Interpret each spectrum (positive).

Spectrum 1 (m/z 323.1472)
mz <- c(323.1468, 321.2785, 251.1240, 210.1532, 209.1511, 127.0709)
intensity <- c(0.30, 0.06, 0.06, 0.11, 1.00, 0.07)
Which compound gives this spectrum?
The ion is C15H24NaO6+. This scan alone may not settle the call. Confidence 0.90. Elutes at 5.4 min.
Assigned peaks: 323.1468 = C15H24NaO6+ (precursor); 209.1511 = C11H22NaO2+

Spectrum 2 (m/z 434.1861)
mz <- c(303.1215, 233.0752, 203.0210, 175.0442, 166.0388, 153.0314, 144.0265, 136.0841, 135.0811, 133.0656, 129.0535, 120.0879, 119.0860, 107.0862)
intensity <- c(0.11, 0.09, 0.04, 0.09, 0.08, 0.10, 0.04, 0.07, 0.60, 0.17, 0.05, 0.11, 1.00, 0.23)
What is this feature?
By mass alone: 135.0811 C9H11O+, 119.0860 C9H11+, 107.0862 C8H11+. No formula scored well. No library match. Elutes at 5.7 min.

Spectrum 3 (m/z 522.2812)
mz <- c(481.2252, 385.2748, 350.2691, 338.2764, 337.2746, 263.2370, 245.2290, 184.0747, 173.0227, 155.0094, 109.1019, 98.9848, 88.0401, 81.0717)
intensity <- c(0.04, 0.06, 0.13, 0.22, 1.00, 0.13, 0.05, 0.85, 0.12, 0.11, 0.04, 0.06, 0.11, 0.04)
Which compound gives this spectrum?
Tentatively the lipid LPS 18:2 (C24H44NO9P, [M+H]+). Confidence 0.70. Elutes at 6.1 min.
Assigned peaks: 385.2748 = C18H42O6P+; 350.2691 = C21H36NO3+; 337.2746 = C21H37O3+; 263.2370 = C18H31O+; 184.0747 = C5H15NO4P+; 173.0227 = C3H10O6P+; 109.1019 = C8H13+; 98.9848 = H4O4P+; 88.0401 = C3H6NO2+

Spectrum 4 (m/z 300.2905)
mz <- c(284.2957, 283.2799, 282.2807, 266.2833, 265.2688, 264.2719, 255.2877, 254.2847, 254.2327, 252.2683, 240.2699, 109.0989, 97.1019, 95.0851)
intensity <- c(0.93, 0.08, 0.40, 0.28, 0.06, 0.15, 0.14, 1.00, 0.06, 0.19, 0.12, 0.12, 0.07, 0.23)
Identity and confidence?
Ion C18H38NO2+, likely [M+H]+ of C18H37NO2; structure open. Confidence 0.73. Elutes at 6.2 min.
Assigned peaks: 282.2807 = C18H36NO+ (loss of H2O); 254.2847 = C17H36N+ (loss of CH2O2); 252.2683 = C17H34N+ (loss of CH4O2); 240.2699 = C16H34N+ (loss of C2H4O2); 97.1019 = C7H13+; 95.0851 = C7H11+

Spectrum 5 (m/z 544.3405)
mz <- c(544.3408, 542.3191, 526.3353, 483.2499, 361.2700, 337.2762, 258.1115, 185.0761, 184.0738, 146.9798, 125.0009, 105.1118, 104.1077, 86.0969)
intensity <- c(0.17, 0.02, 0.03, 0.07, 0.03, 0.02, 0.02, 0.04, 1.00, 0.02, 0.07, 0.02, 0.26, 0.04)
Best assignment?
Probably LPC 20:4, C28H50NO7P, as [M+H]+. Confidence 0.72. Elutes at 6.3 min.
Assigned peaks: 544.3408 = C28H51NO7P+ (precursor); 184.0738 = C5H15NO4P+; 125.0009 = C2H6O4P+; 104.1077 = C5H14NO+; 86.0969 = C5H12N+

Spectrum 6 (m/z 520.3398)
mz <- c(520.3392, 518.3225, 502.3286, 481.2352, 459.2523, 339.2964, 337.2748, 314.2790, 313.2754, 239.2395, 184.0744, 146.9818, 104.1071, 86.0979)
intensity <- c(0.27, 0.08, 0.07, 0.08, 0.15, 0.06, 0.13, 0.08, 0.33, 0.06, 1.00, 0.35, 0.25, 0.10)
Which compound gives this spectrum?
Tentatively the lipid LPC 18:2 (C26H50NO7P, [M+H]+). Confidence 0.54. Elutes at 6.3 min.
Assigned peaks: 520.3392 = C26H51NO7P+ (precursor); 502.3286 = C26H49NO6P+ (loss of H2O); 337.2748 = C21H37O3+; 313.2754 = C19H37O3+; 184.0744 = C5H15NO4P+; 104.1071 = C5H14NO+

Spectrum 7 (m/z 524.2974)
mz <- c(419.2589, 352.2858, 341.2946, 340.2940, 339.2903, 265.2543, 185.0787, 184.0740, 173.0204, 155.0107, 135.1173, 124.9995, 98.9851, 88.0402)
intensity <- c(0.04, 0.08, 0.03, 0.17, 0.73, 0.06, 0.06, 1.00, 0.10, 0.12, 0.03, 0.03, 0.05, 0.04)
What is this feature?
Tentatively the lipid LPS 18:1 (C24H46NO9P, [M+H]+). Confidence 0.64. Elutes at 6.5 min.
Assigned peaks: 352.2858 = C21H38NO3+; 339.2903 = C21H39O3+; 265.2543 = C18H33O+; 184.0740 = C5H15NO4P+; 155.0107 = C3H8O5P+; 98.9851 = H4O4P+; 88.0402 = C3H6NO2+

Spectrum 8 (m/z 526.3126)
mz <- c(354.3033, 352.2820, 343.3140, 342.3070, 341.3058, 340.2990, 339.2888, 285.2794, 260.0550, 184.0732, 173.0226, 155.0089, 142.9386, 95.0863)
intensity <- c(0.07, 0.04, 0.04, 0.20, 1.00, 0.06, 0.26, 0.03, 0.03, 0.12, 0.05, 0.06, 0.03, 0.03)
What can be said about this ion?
Tentatively the lipid LPS 18:0 (C24H48NO9P, [M+H]+). Confidence 0.58. Elutes at 6.8 min.
Assigned peaks: 354.3033 = C21H40NO3+; 341.3058 = C21H41O3+; 184.0732 = C5H15NO4P+; 173.0226 = C3H10O6P+

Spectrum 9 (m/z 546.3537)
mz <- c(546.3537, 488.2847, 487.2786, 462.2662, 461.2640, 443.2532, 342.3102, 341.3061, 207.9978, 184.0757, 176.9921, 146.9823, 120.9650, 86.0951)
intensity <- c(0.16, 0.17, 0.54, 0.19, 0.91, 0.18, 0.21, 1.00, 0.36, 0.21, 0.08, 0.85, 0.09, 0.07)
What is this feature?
Probably LPC 18:0, C26H54NO7P, as [M+Na]+. Confidence 0.77. Elutes at 6.9 min.
Assigned peaks: 546.3537 = C26H54NNaO7P+ (precursor); 461.2640 = C21H43NaO7P+ (loss of C5H11N); 443.2532 = C21H41NaO6P+; 341.3061 = C21H41O3+; 184.0757 = C12H10NO+; 176.9921 = C3H7NaO5P+; 146.9823 = C2H5NaO4P+

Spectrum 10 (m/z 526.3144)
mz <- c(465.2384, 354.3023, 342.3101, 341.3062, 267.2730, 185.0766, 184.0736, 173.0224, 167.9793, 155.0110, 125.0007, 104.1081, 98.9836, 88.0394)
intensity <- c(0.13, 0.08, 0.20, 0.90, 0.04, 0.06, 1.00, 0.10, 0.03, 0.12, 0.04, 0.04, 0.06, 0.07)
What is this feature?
Tentatively the lipid LPS 18:0 (C24H48NO9P, [M+H]+). Confidence 0.57. Elutes at 7.0 min.
Assigned peaks: 354.3023 = C21H40NO3+; 341.3062 = C21H41O3+; 184.0736 = C5H15NO4P+; 173.0224 = C3H10O6P+; 155.0110 = C3H8O5P+; 104.1081 = C5H14NO+; 98.9836 = H4O4P+; 88.0394 = C3H6NO2+

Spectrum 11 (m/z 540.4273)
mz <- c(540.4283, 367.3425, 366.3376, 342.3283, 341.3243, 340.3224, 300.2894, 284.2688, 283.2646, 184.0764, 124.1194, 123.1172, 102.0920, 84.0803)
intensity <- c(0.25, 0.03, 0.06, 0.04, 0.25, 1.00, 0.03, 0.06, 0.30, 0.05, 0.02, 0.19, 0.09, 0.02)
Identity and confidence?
Ion C31H58NO6+, likely [M+H]+ of C31H57NO6; structure open. Class: Fatty Acyls. Confidence 0.81. Elutes at 7.3 min.
Assigned peaks: 540.4283 = C31H58NO6+ (precursor); 366.3376 = C23H44NO2+; 340.3224 = C21H42NO2+; 283.2646 = C18H35O2+; 184.0764 = C12H10NO+; 123.1172 = C9H15+; 102.0920 = C5H12NO+
Possible structures for C31H57NO6 [M+H]+ (probability): 0.23 CCCCCCCCCCCCCCCC(=O)OCCN1C(C)(C)CC(OC(=O)CCC(=O)O)CC1(C)C (in silico); 0.77 not listed

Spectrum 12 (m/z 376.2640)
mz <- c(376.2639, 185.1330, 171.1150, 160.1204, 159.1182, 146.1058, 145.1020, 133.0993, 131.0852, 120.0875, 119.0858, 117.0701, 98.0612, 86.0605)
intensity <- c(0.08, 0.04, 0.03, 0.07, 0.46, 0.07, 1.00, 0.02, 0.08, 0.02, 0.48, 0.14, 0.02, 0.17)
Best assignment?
Tentative composition C26H34NO+. Confidence 0.58. Elutes at 7.5 min.
Assigned peaks: 376.2639 = C26H34NO+ (precursor); 159.1182 = C12H15+; 145.1020 = C11H13+; 131.0852 = C10H11+; 119.0858 = C9H11+; 117.0701 = C9H9+; 86.0605 = C4H8NO+

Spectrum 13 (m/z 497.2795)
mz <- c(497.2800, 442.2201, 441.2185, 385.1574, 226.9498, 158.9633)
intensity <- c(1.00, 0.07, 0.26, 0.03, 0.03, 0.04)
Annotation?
Tentatively Cc1c(C)c(S(=O)(=O)NC(N)=NCCCC(N)C(=O)OC(C)(C)C)c(C)c2c1OC(C)(C)CC2 (C24H40N4O5S, [M+H]+). This scan alone may not settle the call. Confidence 0.53. Elutes at 7.8 min.
Assigned peaks: 497.2800 = C24H41N4O5S+ (precursor); 441.2185 = C20H33N4O5S+ (loss of C4H8); 385.1574 = C16H25N4O5S+; 158.9633 = C4HNO4S+•
Possible structures for C24H40N4O5S [M+H]+ (probability): 0.53 Cc1c(C)c(S(=O)(=O)NC(N)=NCCCC(N)C(=O)OC(C)(C)C)c(C)c2c1OC(C)(C)CC2; 0.47 not listed

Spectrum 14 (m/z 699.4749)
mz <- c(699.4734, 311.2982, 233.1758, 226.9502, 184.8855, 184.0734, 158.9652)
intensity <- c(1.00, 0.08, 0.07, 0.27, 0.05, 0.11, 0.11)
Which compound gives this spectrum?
Tentative composition C37H68N2O8P+. Elutes at 8.9 min.
Assigned peaks: 699.4734 = C37H68N2O8P+ (precursor); 233.1758 = C12H25O4+; 184.0734 = C5H15NO4P+

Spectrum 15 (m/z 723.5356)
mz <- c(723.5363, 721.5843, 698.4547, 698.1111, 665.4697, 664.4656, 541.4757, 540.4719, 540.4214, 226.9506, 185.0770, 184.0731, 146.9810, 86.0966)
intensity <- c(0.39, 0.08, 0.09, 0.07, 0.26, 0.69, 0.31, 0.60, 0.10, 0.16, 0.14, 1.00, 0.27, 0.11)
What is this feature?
Neutral losses: C3H9N to 664.4656. By mass alone: 86.0966 C5H12N+. No formula scored well. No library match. Elutes at 9.3 min.

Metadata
Source: Mus musculus
Acquired on: impact
Preparation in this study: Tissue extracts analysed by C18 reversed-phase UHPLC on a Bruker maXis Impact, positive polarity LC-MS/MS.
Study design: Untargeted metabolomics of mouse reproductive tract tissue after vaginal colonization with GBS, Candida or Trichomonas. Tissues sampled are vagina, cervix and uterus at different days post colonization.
This injection: method: C18 RP-UHPLC positive maXis Impact; material: vagina; treatment: Candida colonization
MassIVE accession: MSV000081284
